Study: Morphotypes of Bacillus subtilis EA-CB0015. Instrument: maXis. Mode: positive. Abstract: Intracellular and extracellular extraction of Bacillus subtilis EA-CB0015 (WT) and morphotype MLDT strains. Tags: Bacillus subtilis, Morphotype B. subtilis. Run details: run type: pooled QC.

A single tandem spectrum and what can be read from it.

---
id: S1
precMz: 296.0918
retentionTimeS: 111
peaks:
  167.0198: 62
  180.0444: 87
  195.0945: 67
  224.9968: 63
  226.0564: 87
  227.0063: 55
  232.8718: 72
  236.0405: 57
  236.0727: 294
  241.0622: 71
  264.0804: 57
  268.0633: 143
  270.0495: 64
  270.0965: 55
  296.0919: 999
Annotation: Ion formula probably C17H14NO4+.
